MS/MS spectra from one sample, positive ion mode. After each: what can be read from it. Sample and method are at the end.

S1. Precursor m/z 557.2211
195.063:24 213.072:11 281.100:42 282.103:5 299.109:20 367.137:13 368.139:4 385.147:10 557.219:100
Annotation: Likely CC(O)CC(=O)OC(C)CC(=O)OC(C)CC(=O)OC(C)CC(=O)OC(C)CC(=O)OC(C)CC(=O)O (C24H38O13, [M+Na]+). Likely class: Carboxylic acids and derivatives. Confidence 0.78. RT = 8.4 min.
Chance of each structure for C24H38O13 [M+Na]+: CC(O)CC(=O)OC(C)CC(=O)OC(C)CC(=O)OC(C)CC(=O)OC(C)CC(=O)OC(C)CC(=O)O: 0.78 | none of these: 0.22

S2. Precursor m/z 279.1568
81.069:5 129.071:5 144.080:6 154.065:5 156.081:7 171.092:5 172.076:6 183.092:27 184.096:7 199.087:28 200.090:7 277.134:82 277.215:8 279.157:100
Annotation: Ion formula C14H24NaO4+; adduct and structure open. A better scan would help confirm this. Some main peaks are unassigned, so the spectrum may be mixed. RT = 8.4 min

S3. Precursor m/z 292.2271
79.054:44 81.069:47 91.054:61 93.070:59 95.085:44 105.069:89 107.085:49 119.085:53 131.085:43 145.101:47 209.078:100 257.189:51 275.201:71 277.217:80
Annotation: Ion formula C18H30NO2+; adduct and structure open. Confidence 0.99. RT = 7.7 min

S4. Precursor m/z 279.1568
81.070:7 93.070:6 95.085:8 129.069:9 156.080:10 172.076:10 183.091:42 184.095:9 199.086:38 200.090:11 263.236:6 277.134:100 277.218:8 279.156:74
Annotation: Ion formula C14H24NaO4+; adduct and structure open. A better scan would help confirm this. Some main peaks are unassigned, so the spectrum may be mixed. RT = 8.3 min

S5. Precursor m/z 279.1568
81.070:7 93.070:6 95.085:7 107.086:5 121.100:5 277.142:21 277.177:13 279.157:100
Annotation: Ion formula probably C14H24NaO4+. A better scan would help confirm this. RT = 8.1 min

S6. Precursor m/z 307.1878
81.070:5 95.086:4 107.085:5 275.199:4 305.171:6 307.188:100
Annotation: Ion formula probably C16H28NaO4+. Confidence 0.59. RT = 8.3 min.
Chance of each structure for C16H28O4 [M+Na]+: 2,15-dihydroxy-7-methyl-6-oxabicyclo[11.3.0]hexadecan-5-one, CC1CCCCCC2CC(O)CC2C(O)CCC(=O)O1: 0.12 | none of these: 0.88

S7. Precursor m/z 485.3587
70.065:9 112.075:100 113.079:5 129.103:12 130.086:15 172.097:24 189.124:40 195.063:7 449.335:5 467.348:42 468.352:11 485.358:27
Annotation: [M+H]+ of C26H48N2O6; a weak lead is CC(=O)NCCCCC(NC(=O)CCCCCCCCCCCCCCCCC(=O)O)C(=O)O or something close to it. Confidence 0.51. RT = 8.1 min.
Chance of each structure for C26H48N2O6 [M+H]+: CC(=O)NCCCCC(NC(=O)CCCCCCCCCCCCCCCCC(=O)O)C(=O)O: 0.40 | CC(=O)NC(CCCCNC(=O)CCCCCCCCCCCCCCCCC(=O)O)C(=O)O (in silico): 0.06 | CCCNC(=O)CCC(NC(=O)CCCCCCCCCCCCCCCCC(=O)O)C(=O)O: 0.05 | none of these: 0.49

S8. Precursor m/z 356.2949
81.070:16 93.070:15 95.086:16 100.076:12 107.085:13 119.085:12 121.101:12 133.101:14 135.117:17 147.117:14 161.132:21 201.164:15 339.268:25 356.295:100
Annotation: Likely formula C24H41NO3 ([M+H-2H2O]+, ion C24H38NO+). Likely class: Steroids and steroid derivatives. Confidence 0.81. RT = 8.4 min.
Chance of each structure: CC(CCC(N)=O)C1CCC2C3CC(O)C4CC(O)CCC4(C)C3CCC12C as [M+H-2H2O]+ (in silico): 0.08 | CC(CCC(N)=O)C1CCC2C3C(O)CC4CC(O)CCC4(C)C3CCC12C as [M+H-2H2O]+: 0.04 | CC(CCC(N)=O)C1CCC2C3CC=C4CC(O)CCC4(C)C3CCC12C as [M+H-H2O]+: 0.03 | none of these: 0.85

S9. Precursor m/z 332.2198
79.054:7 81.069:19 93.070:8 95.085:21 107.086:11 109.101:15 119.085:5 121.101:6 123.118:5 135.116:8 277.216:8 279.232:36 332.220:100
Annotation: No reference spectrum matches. No confident formula. Low-mass fragments fit 109.101 C8H13+, 107.086 C8H11+, 95.085 C7H11+, 93.070 C7H9+, 81.069 C6H9+. RT = 7.7 min

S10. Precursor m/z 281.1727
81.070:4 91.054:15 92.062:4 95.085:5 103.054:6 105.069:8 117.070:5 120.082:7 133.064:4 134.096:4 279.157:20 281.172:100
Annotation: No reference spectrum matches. No confident formula. Low-mass fragments fit 117.070 C9H9+, 105.069 C8H9+, 103.054 C8H7+, 95.085 C7H11+, 91.054 C7H7+. RT = 7.9 min

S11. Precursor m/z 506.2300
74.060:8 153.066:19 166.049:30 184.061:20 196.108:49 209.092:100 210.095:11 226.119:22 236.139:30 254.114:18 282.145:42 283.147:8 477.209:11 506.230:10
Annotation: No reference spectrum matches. No confident formula. Low-mass fragments fit 153.066 C7H9N2O2+, 74.060 C3H8NO+. RT = 7.6 min

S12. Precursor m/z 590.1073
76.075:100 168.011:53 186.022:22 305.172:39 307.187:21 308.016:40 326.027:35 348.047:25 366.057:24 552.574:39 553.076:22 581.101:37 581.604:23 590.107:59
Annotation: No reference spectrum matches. No confident formula. Low-mass fragments fit 76.075 C3H10NO+. RT = 8.5 min

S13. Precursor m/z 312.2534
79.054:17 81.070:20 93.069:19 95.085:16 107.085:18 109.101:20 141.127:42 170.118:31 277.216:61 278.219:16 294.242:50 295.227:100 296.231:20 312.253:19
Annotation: Ion formula C18H34NO3+; adduct and structure open. Confidence 1.00. RT = 7.6 min

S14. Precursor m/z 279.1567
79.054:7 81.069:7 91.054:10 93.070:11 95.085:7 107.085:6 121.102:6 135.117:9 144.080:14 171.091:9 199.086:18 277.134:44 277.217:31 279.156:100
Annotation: Ion formula probably C14H24NaO4+. RT = 8.4 min

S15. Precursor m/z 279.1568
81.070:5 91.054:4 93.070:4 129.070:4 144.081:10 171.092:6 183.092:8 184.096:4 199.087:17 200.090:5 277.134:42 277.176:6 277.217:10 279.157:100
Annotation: Ion formula probably C14H24NaO4+. RT = 8.4 min

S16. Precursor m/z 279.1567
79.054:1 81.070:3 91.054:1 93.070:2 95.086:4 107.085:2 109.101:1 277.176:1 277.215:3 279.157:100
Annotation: Likely formula C14H24O4 ([M+Na]+, ion C14H24NaO4+). Confidence 0.85. RT = 7.6 min

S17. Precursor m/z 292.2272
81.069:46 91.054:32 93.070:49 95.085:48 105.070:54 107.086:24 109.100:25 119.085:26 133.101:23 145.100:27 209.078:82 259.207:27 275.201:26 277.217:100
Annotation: Ion formula C18H30NO2+; adduct and structure open. Confidence 0.99. RT = 7.8 min

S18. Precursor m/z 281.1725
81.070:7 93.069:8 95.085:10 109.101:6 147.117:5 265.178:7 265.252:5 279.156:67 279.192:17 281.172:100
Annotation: Likely formula C14H26O4 ([M+Na]+, ion C14H26NaO4+). RT = 7.7 min

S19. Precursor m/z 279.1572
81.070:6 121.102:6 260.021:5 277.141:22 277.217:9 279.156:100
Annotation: Ion formula probably C14H24NaO4+. A better scan would help confirm this. RT = 8.1 min

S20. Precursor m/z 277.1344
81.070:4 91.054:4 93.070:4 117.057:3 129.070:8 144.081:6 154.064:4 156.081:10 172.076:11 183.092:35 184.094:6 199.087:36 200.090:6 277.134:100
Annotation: Ion formula probably C18H17N2O+. Confidence 0.80. RT = 8.4 min

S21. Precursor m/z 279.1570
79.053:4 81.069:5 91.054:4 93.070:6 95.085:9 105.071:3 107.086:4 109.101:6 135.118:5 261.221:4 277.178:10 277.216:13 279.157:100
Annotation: Ion formula C14H24NaO4+; adduct and structure open. A better scan would help confirm this. Confidence 0.91. RT = 7.8 min

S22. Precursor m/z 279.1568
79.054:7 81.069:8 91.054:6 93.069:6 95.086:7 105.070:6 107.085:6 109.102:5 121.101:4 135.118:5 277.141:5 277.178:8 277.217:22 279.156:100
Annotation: Likely formula C14H24O4 ([M+Na]+, ion C14H24NaO4+). Confidence 0.81. RT = 7.8 min

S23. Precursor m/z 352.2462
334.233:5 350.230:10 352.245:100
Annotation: Ion formula C18H35NNaO4+; adduct and structure open. RT = 7.8 min

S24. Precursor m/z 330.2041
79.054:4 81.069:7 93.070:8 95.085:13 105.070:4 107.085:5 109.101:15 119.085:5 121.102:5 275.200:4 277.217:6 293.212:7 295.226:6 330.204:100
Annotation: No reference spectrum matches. No confident formula. Low-mass fragments fit 119.085 C9H11+, 109.101 C8H13+, 107.085 C8H11+, 95.085 C7H11+, 93.070 C7H9+. RT = 7.9 min

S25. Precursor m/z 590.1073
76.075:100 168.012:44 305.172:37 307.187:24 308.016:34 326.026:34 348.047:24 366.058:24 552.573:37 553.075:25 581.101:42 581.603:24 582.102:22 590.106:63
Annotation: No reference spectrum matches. No confident formula. Low-mass fragments fit 76.075 C3H10NO+. RT = 8.5 min

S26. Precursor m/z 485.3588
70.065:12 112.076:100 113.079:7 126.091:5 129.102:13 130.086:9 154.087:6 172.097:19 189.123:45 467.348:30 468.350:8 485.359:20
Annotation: [M+H]+ of C26H48N2O6; a weak lead is CC(=O)NCCCCC(NC(=O)CCCCCCCCCCCCCCCCC(=O)O)C(=O)O or something close to it. Confidence 0.51. RT = 8.1 min.
Chance of each structure for C26H48N2O6 [M+H]+: CC(=O)NCCCCC(NC(=O)CCCCCCCCCCCCCCCCC(=O)O)C(=O)O: 0.40 | CC(=O)NC(CCCCNC(=O)CCCCCCCCCCCCCCCCC(=O)O)C(=O)O (in silico): 0.06 | CCCNC(=O)CCC(NC(=O)CCCCCCCCCCCCCCCCC(=O)O)C(=O)O: 0.05 | none of these: 0.49

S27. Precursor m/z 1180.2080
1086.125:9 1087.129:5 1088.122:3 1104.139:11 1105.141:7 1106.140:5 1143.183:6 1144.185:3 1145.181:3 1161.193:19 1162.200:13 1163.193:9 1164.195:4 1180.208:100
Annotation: Tentatively the lipid Cer 80:3;O2 (C80H155NO3, [M+H]+). What was isolated is the M+1 isotope of that ion. Confidence 0.65. RT = 8.5 min

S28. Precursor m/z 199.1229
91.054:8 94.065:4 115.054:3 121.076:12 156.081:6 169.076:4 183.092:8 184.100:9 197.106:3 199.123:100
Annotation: Likely formula C13H14N2 ([M+H]+, ion C13H15N2+). Confidence 0.86. RT = 8.0 min

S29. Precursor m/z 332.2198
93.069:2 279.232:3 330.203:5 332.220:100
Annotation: Ion formula probably C18H31NNaO3+. RT = 8.2 min

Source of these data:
Instrument: impact II
Sample metadata: run type: blank; method: positive mode, impact II
Dataset: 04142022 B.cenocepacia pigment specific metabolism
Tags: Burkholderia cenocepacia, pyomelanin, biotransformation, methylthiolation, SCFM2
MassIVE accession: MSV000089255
